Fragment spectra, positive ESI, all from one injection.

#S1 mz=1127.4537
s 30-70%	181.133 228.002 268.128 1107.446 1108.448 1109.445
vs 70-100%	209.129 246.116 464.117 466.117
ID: Neutral losses: H2O to 1109.445, HF to 1107.446. Observed at 3.1 min.

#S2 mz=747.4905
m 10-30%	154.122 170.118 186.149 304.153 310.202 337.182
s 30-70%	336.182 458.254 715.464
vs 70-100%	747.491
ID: Tentatively Symplostatin 3, CCC(C)C(C(CC(=O)N1CCCC1C(OC)C(C)C(=O)OC(Cc1ccccc1)C(=O)O)OC)N(C)C(=O)C(NC(=O)C(C(C)C)N(C)C)C(C)C or a related isomer (C40H66N4O9, [M+H]+). Class: Peptidomimetics. Observed at 3.1 min.
Peaks:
  m/z 154.122 C9H16NO+
  m/z 170.118 C9H16NO2+
  m/z 186.149 C10H20NO2+
  m/z 304.153 C17H22NO4+
  m/z 310.202 C17H28NO4+
  m/z 336.182 C18H26NO5+
  m/z 458.254 C26H36NO6+
  m/z 715.464 C39H63N4O8+ (loss of CH4O)
  m/z 747.491 precursor
Ranked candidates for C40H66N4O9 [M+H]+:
  0.60 Symplostatin 3, CCC(C)C(C(CC(=O)N1CCCC1C(OC)C(C)C(=O)OC(Cc1ccccc1)C(=O)O)OC)N(C)C(=O)C(NC(=O)C(C(C)C)N(C)C)C(C)C
  0.40 none of these

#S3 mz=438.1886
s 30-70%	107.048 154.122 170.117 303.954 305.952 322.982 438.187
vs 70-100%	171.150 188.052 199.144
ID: Fragments with one fitting formula: 171.150 C9H19N2O+. Observed at 3.1 min.

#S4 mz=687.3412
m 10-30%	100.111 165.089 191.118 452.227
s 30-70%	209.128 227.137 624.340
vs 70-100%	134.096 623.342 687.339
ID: Tentative composition C35H51N4O8S+. Observed at 3.2 min.
Peaks:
  m/z 100.111 C6H14N+
  m/z 134.096 C9H12N+
  m/z 165.089 C8H11N3O+•
  m/z 191.118 C11H15N2O+
  m/z 209.128 C11H17N2O2+
  m/z 623.342 C34H47N4O7+ (loss of CH4OS)
  m/z 624.340 C35H48N2O8+•
  m/z 687.339 precursor

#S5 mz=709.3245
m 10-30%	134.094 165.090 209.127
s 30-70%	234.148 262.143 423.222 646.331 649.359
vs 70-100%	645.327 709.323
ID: Tentative composition C35H50N4NaO8S+. Another ion of the same compound would help confirm this. Observed at 3.2 min.
Peaks:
  m/z 134.094 C7H13NNa+
  m/z 165.090 C10H13O2+
  m/z 209.127 C9H18N2NaO2+
  m/z 234.148 C14H20NO2+
  m/z 649.359 C34H50N4NaO7+ (loss of COS)
  m/z 709.323 precursor

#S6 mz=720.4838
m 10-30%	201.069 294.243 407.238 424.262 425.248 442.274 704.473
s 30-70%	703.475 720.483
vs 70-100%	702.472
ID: Neutral losses: H2O to 702.472. Observed at 3.2 min.

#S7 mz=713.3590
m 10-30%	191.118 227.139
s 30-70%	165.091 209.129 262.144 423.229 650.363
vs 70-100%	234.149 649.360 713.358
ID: Tentative composition C37H53N4O8S+. Observed at 3.2 min.
Peaks:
  m/z 165.091 C10H13O2+
  m/z 191.118 C11H15N2O+
  m/z 209.129 C11H17N2O2+
  m/z 227.139 C11H19N2O3+
  m/z 234.149 C14H20NO2+
  m/z 262.144 C15H20NO3+
  m/z 713.358 precursor

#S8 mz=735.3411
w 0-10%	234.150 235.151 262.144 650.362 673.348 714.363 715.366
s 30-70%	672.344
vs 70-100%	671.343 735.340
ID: Ion C37H52N4NaO8S+, likely [M+Na]+ of C37H52N4O8S; structure open. Another ion of the same compound would help confirm this. Observed at 3.2 min.

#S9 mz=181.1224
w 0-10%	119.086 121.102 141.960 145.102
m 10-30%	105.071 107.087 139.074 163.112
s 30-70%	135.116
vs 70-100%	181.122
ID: [M+H]+ of C11H16O2, probably Dihydroactinidiolide, CC1(C)CCCC2(C)OC(=O)C=C12. Class: Benzofurans. Observed at 3.2 min.
Peaks:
  m/z 105.071 C8H9+ (loss of C3H8O2)
  m/z 119.086 C9H11+ (loss of C2H6O2)
  m/z 121.102 C9H13+ (loss of C2H4O2)
  m/z 135.116 C10H15+ (loss of CH2O2)
  m/z 139.074 C8H11O2+ (loss of C3H6)
  m/z 145.102 C11H13+ (loss of 2 H2O)
  m/z 163.112 C11H15O+ (loss of H2O)
  m/z 181.122 precursor
Ranked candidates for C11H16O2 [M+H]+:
  0.80 Dihydroactinidiolide, CC1(C)CCCC2(C)OC(=O)C=C12
  0.20 none of these

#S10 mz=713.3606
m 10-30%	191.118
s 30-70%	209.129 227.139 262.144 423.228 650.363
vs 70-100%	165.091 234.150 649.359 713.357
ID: Tentative composition C37H53N4O8S+. Observed at 3.3 min.
Peaks:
  m/z 165.091 C10H13O2+
  m/z 191.118 C11H15N2O+
  m/z 209.129 C11H17N2O2+
  m/z 227.139 C11H19N2O3+
  m/z 234.150 C14H20NO2+
  m/z 262.144 C15H20NO3+
  m/z 713.357 precursor

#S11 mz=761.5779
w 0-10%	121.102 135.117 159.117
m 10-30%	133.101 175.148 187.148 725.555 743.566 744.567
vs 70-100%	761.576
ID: Ion C42H81O11+, likely [M+H]+ of C42H80O11; structure open. Observed at 3.4 min.
Peaks:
  m/z 121.102 C9H13+
  m/z 133.101 C10H13+
  m/z 135.117 C10H15+
  m/z 159.117 C12H15+
  m/z 175.148 C13H19+
  m/z 187.148 C14H19+
  m/z 725.555 C42H77O9+ (loss of 2 H2O)
  m/z 743.566 C42H79O10+ (loss of H2O)
  m/z 761.576 precursor
Ranked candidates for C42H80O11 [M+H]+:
  0.12 Caylobolide B, CCCCC(C)C1CC(O)CCCC(O)CC(O)CC(O)CCCC(O)CCCC(O)CCCC(O)CCCC(O)CC(O)CCCC(C)=CC(=O)O1
  0.88 none of these

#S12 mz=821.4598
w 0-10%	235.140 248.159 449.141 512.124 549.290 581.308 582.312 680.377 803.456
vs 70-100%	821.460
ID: Ion C42H66N6NaO7S+, likely [M+Na]+ of C42H66N6O7S; structure open. Another ion of the same compound would help confirm this. Observed at 3.6 min.
Peaks:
  m/z 512.124 C21H23N5NaO7S+
  m/z 821.460 precursor

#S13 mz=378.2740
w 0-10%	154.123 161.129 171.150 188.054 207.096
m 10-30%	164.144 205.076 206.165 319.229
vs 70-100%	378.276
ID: Fragments with one fitting formula: 171.150 C9H19N2O+, 164.144 C11H18N+. Observed at 3.6 min.

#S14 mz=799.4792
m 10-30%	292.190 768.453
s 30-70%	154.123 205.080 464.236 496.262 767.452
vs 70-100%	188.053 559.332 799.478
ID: Ion C42H67N6O7S+, likely [M+H]+ of C42H66N6O7S; structure open. Observed at 3.6 min.
Peaks:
  m/z 154.123 C9H16NO+
  m/z 188.053 C11H10NS+
  m/z 205.080 C11H13N2S+
  m/z 292.190 C17H26NO3+
  m/z 767.452 C41H63N6O6S+ (loss of CH4O)
  m/z 799.478 precursor

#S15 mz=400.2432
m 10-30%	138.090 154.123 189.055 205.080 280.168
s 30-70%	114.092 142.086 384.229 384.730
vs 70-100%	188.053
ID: Fragments with one fitting formula: 154.123 C9H16NO+, 114.092 C6H12NO+. Observed at 3.6 min.

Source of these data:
Organism: Cyanobacteria
MS platform: maXis
Data set: Cyanobacteria Plate 32 33 34
Accession: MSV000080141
